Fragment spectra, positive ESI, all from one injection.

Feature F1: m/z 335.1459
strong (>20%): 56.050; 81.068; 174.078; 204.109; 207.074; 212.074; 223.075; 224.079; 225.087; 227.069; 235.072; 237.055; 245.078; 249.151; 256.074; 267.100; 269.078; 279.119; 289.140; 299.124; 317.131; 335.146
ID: C18H23O6+; most likely C18H22O6 as [M+H]+. No structure assigned. Retention 22.0 min.

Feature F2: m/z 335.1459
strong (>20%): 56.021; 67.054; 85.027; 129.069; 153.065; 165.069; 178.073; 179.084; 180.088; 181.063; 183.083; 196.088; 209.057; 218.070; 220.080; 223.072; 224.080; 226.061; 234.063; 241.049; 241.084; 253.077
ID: Ion formula probably C18H23O6+. This scan alone may not settle the call. Much of the strong signal is not assigned to this ion. Retention 22.0 min.

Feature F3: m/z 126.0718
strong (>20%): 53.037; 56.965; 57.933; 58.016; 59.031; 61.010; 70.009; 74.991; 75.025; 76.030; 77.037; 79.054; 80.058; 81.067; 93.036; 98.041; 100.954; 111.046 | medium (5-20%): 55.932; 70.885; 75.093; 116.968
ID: Likely inorganic or metal-containing ion. This scan alone may not settle the call. Retention 22.0 min.

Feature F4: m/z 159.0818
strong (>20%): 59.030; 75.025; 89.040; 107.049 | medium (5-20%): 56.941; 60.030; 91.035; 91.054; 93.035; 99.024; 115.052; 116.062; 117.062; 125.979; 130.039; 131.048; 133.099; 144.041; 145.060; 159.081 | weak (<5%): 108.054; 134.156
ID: By mass alone: 107.049 C7H7O+, 91.054 C7H7+. Retention 22.0 min.

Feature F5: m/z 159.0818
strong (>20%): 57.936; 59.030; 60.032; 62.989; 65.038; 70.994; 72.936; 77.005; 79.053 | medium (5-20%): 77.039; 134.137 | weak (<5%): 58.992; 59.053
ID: By mass alone: 77.039 C6H5+, 65.038 C5H5+. Retention 22.0 min.

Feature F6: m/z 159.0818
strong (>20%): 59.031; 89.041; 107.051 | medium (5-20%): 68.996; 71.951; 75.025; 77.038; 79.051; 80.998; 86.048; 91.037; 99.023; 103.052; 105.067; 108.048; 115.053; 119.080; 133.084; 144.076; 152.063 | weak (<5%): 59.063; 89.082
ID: By mass alone: 77.038 C6H5+. Retention 22.1 min.

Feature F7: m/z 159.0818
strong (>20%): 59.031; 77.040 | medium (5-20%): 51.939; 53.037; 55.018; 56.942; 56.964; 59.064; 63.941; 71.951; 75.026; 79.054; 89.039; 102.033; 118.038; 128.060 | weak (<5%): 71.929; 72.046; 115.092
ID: By mass alone: 79.054 C6H7+, 55.018 C3H3O+. Retention 22.1 min.

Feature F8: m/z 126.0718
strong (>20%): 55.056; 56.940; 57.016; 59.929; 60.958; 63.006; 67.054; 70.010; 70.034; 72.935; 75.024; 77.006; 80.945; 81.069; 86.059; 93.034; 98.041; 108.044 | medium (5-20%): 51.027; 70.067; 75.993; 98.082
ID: Likely inorganic or metal-containing ion. This scan alone may not settle the call. Retention 22.1 min.

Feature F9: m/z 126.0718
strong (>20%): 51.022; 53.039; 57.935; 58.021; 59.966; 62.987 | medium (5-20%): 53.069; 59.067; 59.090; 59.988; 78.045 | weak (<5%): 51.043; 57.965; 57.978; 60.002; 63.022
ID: Likely inorganic or metal-containing ion. This scan alone may not settle the call. Retention 22.1 min.

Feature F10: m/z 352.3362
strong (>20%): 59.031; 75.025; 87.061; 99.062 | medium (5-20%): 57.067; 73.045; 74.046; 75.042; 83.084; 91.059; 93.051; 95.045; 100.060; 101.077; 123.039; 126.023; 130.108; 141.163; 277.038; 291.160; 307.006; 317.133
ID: By mass alone: 141.163 C10H21+. Retention 22.2 min.

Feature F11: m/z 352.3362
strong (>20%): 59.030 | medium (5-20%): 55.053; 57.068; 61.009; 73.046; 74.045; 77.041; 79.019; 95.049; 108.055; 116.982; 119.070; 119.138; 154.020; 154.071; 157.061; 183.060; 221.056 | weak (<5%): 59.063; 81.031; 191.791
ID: By mass alone: 119.070 C5H11O3+, 95.049 C6H7O+, 55.053 C4H7+. Retention 22.2 min.

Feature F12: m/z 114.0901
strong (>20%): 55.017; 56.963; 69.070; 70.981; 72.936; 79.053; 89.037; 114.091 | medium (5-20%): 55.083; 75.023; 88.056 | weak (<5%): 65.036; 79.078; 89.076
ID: Composition C6H12NO+; not identified further. This scan alone may not settle the call. Retention 22.2 min.

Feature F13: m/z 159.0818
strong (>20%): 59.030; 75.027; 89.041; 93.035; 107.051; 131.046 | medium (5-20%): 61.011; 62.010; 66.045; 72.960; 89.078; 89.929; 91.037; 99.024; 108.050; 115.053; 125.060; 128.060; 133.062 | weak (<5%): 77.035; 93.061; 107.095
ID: Not annotated. Retention 22.2 min.

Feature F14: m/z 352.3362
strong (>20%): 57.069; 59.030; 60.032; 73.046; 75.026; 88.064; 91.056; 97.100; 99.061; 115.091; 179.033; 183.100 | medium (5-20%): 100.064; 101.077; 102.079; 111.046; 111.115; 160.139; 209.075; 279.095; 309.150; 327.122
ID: By mass alone: 111.115 C8H15+, 97.100 C7H13+, 57.069 C4H9+. Retention 22.3 min.

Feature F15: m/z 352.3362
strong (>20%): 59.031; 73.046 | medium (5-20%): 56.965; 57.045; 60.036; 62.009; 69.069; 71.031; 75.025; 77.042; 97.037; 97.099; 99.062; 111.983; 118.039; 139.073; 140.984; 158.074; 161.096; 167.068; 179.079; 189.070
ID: By mass alone: 69.069 C5H9+, 57.045 C2H5N2+. Retention 22.3 min.

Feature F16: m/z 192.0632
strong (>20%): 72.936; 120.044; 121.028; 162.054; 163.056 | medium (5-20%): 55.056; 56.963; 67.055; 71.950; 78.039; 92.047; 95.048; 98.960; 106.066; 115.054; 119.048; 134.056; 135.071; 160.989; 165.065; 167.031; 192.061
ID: Ion formula probably C10H10NO3+. This scan alone may not settle the call. Retention 22.3 min.
Peak assignments: 95.048 C6H7O+; 115.054 C9H7+; 119.048 C8H7O+; 120.044 C7H6NO+; 121.028 C7H5O2+; 162.054 C9H8NO2+

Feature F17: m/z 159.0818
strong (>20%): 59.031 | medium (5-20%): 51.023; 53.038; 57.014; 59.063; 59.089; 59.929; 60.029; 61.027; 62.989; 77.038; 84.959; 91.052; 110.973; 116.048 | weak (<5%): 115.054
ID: By mass alone: 77.038 C6H5+, 53.038 C4H5+, 51.023 C4H3+. Retention 22.3 min.

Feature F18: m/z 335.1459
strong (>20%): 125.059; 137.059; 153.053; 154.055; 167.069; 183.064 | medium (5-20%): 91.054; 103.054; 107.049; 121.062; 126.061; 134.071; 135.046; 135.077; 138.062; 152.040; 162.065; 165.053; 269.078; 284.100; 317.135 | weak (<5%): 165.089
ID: C18H23O6+; most likely C18H22O6 as [M+H]+. No structure assigned. Retention 22.4 min.
Peak assignments: 91.054 C7H7+; 103.054 C8H7+; 107.049 C7H7O+; 125.059 C7H9O2+; 137.059 C8H9O2+; 153.053 C8H9O3+; 165.053 C9H9O3+; 165.089 C10H13O2+; 167.069 C9H11O3+; 183.064 C9H11O4+; 269.078 C16H13O4+; 317.135 C18H21O5+

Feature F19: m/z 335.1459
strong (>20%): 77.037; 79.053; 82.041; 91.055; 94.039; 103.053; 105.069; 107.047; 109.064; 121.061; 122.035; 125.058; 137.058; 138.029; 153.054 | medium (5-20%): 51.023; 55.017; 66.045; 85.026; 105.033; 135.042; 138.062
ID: Ion formula probably C18H23O6+. Retention 22.4 min.
Peak assignments: 51.023 C4H3+; 55.017 C3H3O+; 77.037 C6H5+; 79.053 C6H7+; 103.053 C8H7+; 105.033 C7H5O+; 105.069 C8H9+; 107.047 C7H7O+; 109.064 C7H9O+; 122.035 C7H6O2+•; 125.058 C7H9O2+; 137.058 C8H9O2+; 138.029 C7H6O3+•; 153.054 C8H9O3+

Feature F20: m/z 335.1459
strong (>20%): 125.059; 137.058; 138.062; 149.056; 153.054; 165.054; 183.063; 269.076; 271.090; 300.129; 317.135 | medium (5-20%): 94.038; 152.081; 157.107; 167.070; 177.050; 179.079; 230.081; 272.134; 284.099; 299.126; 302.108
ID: C18H23O6+; most likely C18H22O6 as [M+H]+. No structure assigned. Retention 22.4 min.
Peak assignments: 125.059 C7H9O2+; 137.058 C8H9O2+; 152.081 C9H12O2+•; 153.054 C8H9O3+; 165.054 C9H9O3+; 167.070 C9H11O3+; 183.063 C9H11O4+; 299.126 C18H19O4+; 317.135 C18H21O5+

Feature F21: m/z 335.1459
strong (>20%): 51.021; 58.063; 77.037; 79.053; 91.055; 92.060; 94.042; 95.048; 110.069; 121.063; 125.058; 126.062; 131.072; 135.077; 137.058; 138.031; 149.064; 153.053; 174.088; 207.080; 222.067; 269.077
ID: C18H23O6+; most likely C18H22O6 as [M+H]+. No structure assigned. Retention 22.4 min.
Peak assignments: 77.037 C6H5+; 79.053 C6H7+; 94.042 C6H6O+•; 95.048 C6H7O+; 121.063 C8H9O+; 125.058 C7H9O2+; 137.058 C8H9O2+; 138.031 C7H6O3+•; 153.053 C8H9O3+; 222.067 C15H10O2+•; 269.077 C16H13O4+
Ranked candidates for C18H22O6 [M+H]+: 20% COc1ccc(C(O)C(CO)Oc2ccccc2OC)cc1OC; 3% COc1cc(OC)cc(C(O)C(CO)Oc2ccccc2OC)c1; 77% other

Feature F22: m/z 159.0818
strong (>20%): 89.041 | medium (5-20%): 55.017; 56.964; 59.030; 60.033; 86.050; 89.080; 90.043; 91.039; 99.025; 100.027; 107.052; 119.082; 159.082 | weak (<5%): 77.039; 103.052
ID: By mass alone: 55.017 C3H3O+. Formula candidates: C8H15OS+, score 0.30. Retention 22.4 min.

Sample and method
Source: Brachypodium distachyon
Acquired on: 6520 Quadrupole Time-of-Flight LC/MS
Study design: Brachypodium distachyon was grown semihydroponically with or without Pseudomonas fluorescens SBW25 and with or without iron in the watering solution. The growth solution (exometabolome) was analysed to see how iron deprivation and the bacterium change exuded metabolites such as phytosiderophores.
Strain: Bd21 and SBW25
Material: plant growth solution
Title: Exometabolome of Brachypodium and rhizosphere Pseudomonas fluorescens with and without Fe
Tags: Grass, Pseudomonas, Iron deficiency, Phytosiderophore
MassIVE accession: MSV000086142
